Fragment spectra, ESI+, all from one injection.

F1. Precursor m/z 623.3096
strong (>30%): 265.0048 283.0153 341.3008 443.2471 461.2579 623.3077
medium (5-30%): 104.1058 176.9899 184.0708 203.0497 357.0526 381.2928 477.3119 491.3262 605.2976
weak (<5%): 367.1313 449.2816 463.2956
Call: Mass differences fit H2O to 605.2976, C6H10O5 to 461.2579, C6H12O6 to 443.2471. tR 20.0 min.

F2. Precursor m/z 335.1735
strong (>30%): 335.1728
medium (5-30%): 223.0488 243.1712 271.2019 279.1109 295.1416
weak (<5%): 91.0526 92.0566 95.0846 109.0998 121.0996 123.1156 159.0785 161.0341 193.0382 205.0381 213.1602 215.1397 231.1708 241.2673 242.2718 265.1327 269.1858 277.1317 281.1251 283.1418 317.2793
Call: Mass differences fit C4H8 to 279.1109. Small ions: 95.0846 C7H11+. tR 21.3 min.

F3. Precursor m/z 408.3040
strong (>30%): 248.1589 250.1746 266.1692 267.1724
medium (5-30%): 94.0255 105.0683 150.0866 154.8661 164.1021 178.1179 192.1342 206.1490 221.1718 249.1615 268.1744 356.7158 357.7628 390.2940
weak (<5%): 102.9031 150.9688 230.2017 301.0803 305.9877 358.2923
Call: Mass differences fit H2O to 390.2940. Tentative formulas, best first: C23H42N3OS+ (score 0.17, explains 43%). tR 26.7 min.

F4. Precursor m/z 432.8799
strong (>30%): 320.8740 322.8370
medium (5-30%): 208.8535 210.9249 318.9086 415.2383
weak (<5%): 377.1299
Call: Reads as inorganic or metal-containing ion. This scan alone may not settle the call. tR 25.8 min.

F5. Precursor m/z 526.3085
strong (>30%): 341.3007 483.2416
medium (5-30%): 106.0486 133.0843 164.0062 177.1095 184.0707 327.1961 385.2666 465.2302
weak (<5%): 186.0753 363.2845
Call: Tentative composition C33H40N3O3+. This scan alone may not settle the call. Some main peaks are unassigned, so the spectrum may be mixed. tR 19.8 min.

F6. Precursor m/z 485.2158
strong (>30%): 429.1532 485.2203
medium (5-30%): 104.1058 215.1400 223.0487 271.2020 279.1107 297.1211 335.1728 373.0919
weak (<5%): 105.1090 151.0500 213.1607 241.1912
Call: Tentative composition C25H34NaO8+. This scan alone may not settle the call. tR 22.7 min.
Assigned peaks: 215.1400 C13H20NaO+; 271.2020 C17H28NaO+; 429.1532 C21H26NaO8+ (C4H8 lost); 485.2203 precursor

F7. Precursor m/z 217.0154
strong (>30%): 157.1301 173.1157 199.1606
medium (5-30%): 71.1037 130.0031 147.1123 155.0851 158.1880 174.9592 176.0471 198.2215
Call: Unassigned. tR 25.1 min.

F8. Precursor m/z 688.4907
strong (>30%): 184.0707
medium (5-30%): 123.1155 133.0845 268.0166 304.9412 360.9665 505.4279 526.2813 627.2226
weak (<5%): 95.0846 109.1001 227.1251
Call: The ion is C37H71NO8P+. tR 25.3 min.

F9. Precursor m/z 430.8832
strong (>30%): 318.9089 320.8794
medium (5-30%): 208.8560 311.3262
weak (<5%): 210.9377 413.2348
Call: Reads as inorganic or metal-containing ion. tR 25.7 min.

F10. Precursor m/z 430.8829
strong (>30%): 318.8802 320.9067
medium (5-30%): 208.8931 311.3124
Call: Reads as inorganic or metal-containing ion. tR 20.7 min.

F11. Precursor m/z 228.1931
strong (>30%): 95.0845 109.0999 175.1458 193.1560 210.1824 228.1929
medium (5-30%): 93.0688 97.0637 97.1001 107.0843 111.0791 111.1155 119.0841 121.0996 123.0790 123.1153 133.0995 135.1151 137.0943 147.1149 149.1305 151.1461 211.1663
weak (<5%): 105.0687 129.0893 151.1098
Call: Mass differences fit NH3 to 211.1663, H2O to 210.1824, H2O + NH3 to 193.1560. tR 26.7 min.

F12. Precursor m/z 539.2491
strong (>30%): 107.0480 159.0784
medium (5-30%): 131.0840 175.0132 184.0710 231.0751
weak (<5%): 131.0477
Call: [M+Na]+ of C29H35F3N2O3, probably Siponimod, CCc1cc(C(C)=NOCc2ccc(C3CCCCC3)c(C(F)(F)F)c2)ccc1CN1CC(C(=O)O)C1. This scan alone may not settle the call. tR 25.1 min.
Structure candidates for C29H35F3N2O3 [M+Na]+, most likely first: Siponimod, CCc1cc(C(C)=NOCc2ccc(C3CCCCC3)c(C(F)(F)F)c2)ccc1CN1CC(C(=O)O)C1: 88%; other: 12%

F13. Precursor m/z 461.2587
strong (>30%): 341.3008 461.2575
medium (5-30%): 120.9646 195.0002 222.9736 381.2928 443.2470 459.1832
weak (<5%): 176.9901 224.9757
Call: Mass differences fit H2O to 443.2470, HPO3 to 381.2928. tR 24.7 min.

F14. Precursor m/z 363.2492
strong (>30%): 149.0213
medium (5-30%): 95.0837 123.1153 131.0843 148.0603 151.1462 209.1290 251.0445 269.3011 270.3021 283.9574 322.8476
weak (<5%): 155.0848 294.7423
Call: Likely formula C20H36O4 ([M+Na]+, ion C20H36NaO4+). This scan alone may not settle the call. tR 26.4 min.
Structure candidates for C20H36O4 [M+Na]+, most likely first: Bis(2-ethylhexyl), CCCCC(CC)COC(=O)C=CC(=O)OCC(CC)CCCC: 30%; bis(6-methylheptyl) (Z)-but-2-enedioate, CC(C)CCCCCOC(=O)C=CC(=O)OCCCCCC(C)C: 13%; 2-Butenedioic acid (2Z)-, dioctyl ester, CCCCCCCCOC(=O)C=CC(=O)OCCCCCCCC: 8%; other: 49%
Assigned peaks: 149.0213 C6H6NaO3+; 155.0848 C12H11+

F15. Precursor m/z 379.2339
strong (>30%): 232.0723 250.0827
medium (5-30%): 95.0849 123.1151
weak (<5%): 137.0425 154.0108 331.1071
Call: Small ions: 95.0849 C7H11+. Tentative formulas, best first: C19H31N4O4+ (score 0.34, explains 78%). tR 20.9 min.

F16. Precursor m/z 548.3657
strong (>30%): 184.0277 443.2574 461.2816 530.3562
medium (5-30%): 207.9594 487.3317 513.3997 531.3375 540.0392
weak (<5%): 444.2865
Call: Mass differences fit NH3 to 531.3375, H2O to 530.3562. tR 20.6 min.

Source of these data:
Source: Homo sapiens
Instrument: LTQ Orbitrap Velos
Strain: Calu-3
Extract: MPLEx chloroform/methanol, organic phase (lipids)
Material: cultured lung cells, lipid extract
Method: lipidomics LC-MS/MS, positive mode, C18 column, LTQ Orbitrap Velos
Treatment: pandemic H1N1 influenza virus (Cal04)
Time: 7 h
Data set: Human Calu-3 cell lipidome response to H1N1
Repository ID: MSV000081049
